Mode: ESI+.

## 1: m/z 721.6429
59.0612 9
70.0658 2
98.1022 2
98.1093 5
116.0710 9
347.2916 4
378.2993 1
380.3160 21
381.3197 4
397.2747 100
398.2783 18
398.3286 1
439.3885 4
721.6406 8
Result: By mass alone: 116.0710 C5H10NO2+, 59.0612 C2H7N2+. tR 579 s.

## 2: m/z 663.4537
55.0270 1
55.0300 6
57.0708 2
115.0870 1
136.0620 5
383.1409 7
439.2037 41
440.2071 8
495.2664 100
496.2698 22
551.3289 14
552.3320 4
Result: [M+H]+ of C42H63O4P, probably Tris(2,4-di-tert-butylphenyl)phosphate, CC(C)(C)c1ccc(OP(=O)(Oc2ccc(C(C)(C)C)cc2C(C)(C)C)Oc2ccc(C(C)(C)C)cc2C(C)(C)C)c(C(C)(C)C)c1. Estimated probability 0.82. tR 581 s.
Ranked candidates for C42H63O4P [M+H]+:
- Tris(2,4-di-tert-butylphenyl)phosphate, CC(C)(C)c1ccc(OP(=O)(Oc2ccc(C(C)(C)C)cc2C(C)(C)C)Oc2ccc(C(C)(C)C)cc2C(C)(C)C)c(C(C)(C)C)c1: 82%
- none of these: 18%
Fragment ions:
- m/z 383.1409 C22H24O4P+
- m/z 439.2037 C26H32O4P+
- m/z 495.2664 C30H40O4P+
- m/z 551.3289 C34H48O4P+

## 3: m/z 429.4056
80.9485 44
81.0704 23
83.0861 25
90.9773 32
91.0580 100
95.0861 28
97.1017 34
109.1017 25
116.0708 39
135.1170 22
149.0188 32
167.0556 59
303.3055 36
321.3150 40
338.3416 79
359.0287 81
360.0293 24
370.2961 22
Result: By mass alone: 135.1170 C10H15+, 116.0708 C5H10NO2+, 109.1017 C8H13+, 97.1017 C7H13+, 95.0861 C7H11+, 83.0861 C6H11+, 81.0704 C6H9+. tR 584 s.

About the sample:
Species: Mus musculus
Mass spectrometer: Q Exactive Plus
Treatment: acetamiprid
Material: cells
Strain: Neuro-2a
Project: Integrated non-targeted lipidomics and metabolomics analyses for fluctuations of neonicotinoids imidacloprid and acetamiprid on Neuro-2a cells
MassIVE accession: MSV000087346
